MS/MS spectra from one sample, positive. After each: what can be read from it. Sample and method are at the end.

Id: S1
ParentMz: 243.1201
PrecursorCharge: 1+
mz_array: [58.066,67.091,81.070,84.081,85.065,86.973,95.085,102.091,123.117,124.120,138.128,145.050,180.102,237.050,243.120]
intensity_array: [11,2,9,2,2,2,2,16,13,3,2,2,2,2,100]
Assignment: Small ions: 102.091 C5H12NO+, 85.065 C5H9O+, 84.081 C5H10N+, 81.070 C6H9+, 58.066 C3H8N+. Observed at 2.6 min.

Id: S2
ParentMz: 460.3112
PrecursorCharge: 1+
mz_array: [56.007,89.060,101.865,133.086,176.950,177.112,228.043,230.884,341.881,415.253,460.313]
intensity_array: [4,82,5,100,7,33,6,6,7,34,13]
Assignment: Precursor loses C2H7N to 415.253. [M+NH4]+ of C20H42O10; best candidate, uncertain: PEG-10EO, CCOCCOCCOCCOCCOCCOCCOCCOCCOCCO. Class: Organooxygen compounds. Observed at 2.6 min.
Chance of each structure for C20H42O10 [M+NH4]+: PEG-10EO, CCOCCOCCOCCOCCOCCOCCOCCOCCOCCO, p=52%; not listed, p=48%

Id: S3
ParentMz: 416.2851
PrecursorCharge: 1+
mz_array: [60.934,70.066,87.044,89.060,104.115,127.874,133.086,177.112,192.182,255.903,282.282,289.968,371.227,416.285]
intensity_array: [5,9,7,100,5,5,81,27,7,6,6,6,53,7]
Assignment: Precursor loses C2H7N to 371.227. C18H42NO9+; most likely C18H38O9 as [M+NH4]+. No structure assigned. Class: Organooxygen compounds. Observed at 2.4 min.
Chance of each structure for C18H38O9 [M+NH4]+: 3,6,9,12,15,18,21,24-octaoxahexacosan-1-ol, CCOCCOCCOCCOCCOCCOCCOCCOCCO, p=41%; not listed, p=59%

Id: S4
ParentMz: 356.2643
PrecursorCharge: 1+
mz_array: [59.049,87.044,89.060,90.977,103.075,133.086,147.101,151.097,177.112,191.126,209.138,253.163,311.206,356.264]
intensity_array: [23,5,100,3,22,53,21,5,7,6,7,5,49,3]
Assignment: Precursor loses C2H7N to 311.206. Ion formula probably C16H38NO7+. Class: Organooxygen compounds. Observed at 2.6 min.

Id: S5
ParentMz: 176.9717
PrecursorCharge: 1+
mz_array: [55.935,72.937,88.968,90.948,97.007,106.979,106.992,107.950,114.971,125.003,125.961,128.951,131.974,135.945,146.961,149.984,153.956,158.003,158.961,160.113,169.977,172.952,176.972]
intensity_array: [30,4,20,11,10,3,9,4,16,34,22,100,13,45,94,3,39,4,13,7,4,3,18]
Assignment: Likely inorganic or metal-containing ion. Observed at 2.6 min.

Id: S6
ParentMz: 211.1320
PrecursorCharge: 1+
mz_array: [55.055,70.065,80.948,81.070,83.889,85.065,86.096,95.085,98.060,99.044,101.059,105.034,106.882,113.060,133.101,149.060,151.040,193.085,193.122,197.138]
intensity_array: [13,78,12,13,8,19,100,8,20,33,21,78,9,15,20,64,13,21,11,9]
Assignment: Precursor loses H2O to 193.122. Small ions: 133.101 C10H13+, 113.060 C6H9O2+, 86.096 C5H12N+, 85.065 C5H9O+, 55.055 C4H7+. Possible markers: 86.096 (leucine or isoleucine immonium). Observed at 2.5 min.

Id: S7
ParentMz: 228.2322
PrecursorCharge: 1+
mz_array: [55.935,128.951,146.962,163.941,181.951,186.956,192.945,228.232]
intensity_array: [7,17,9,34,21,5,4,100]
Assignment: Likely inorganic or metal-containing ion. Observed at 2.4 min.

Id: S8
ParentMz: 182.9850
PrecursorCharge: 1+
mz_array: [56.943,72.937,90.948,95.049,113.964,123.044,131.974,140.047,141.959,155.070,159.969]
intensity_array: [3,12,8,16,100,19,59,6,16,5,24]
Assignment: Reads as iron adduct ion (FeC5H7N2O2+). Observed at 2.6 min.

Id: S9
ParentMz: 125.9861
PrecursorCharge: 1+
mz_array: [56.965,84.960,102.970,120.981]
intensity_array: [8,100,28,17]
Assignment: Reads as calcium adduct ion (CaC3H4NO2+). Observed at 2.6 min.

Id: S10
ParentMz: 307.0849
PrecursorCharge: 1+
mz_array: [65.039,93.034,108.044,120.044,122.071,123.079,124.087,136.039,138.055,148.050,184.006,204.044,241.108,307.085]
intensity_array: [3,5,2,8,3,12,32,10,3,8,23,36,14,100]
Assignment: Likely Cc1cc(C)nc(NS(=O)(=O)c2ccc(NC=O)cc2)n1 (C13H14N4O3S, [M+H]+). Class: Benzene and substituted derivatives. Observed at 2.3 min.
Chance of each structure for C13H14N4O3S [M+H]+: Cc1cc(C)nc(NS(=O)(=O)c2ccc(NC=O)cc2)n1, p=73%; not listed, p=27%

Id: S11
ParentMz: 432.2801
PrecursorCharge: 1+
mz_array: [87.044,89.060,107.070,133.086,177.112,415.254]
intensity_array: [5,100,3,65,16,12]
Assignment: Precursor loses NH3 to 415.254. Likely Nonaethylene glycol, OCCOCCOCCOCCOCCOCCOCCOCCOCCO (C18H38O10, [M+NH4]+). Class: Organooxygen compounds. Observed at 2.6 min.
Chance of each structure for C18H38O10 [M+NH4]+: Nonaethylene glycol, OCCOCCOCCOCCOCCOCCOCCOCCOCCO, p=88%; not listed, p=12%

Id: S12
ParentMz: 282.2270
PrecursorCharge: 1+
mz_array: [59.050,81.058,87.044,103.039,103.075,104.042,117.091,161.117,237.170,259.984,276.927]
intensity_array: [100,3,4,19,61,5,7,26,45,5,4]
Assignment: Precursor loses C2H7N to 237.170. Ion formula probably C13H32NO5+. Class: Organooxygen compounds. Observed at 2.4 min.

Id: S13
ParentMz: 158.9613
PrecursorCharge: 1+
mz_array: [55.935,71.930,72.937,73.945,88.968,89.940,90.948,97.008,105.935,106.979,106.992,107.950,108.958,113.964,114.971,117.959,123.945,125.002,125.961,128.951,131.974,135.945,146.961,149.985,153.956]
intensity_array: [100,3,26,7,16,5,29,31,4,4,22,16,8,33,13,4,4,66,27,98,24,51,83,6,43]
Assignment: Likely inorganic or metal-containing ion. Observed at 2.6 min.

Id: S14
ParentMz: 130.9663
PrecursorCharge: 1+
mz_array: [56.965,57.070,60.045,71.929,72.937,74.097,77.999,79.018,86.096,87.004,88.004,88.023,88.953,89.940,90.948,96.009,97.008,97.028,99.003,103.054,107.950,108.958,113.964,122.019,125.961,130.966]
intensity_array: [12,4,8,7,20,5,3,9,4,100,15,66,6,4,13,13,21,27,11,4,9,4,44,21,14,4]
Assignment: Reads as iron adduct ion (FeC2H5NO2+). Observed at 2.5 min.

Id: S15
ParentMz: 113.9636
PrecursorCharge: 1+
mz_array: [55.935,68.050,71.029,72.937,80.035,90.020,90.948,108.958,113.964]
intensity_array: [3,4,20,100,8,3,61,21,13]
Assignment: Reads as iron adduct ion (FeC2H4NO+). Observed at 2.6 min.

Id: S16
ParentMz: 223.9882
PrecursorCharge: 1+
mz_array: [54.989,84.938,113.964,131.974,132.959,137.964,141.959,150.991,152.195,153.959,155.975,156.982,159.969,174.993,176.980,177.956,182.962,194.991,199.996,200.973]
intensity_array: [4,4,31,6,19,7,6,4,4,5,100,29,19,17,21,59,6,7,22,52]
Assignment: Likely inorganic or metal-containing ion. Observed at 2.5 min.

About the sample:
Organism or sample type: Homo sapiens
Mass spectrometer: Q Exactive
Preparation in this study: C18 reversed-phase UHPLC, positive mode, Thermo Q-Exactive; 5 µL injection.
Time: 19:00
Method: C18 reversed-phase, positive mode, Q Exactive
Data set: SEED - - part 1 Jan 2018
MassIVE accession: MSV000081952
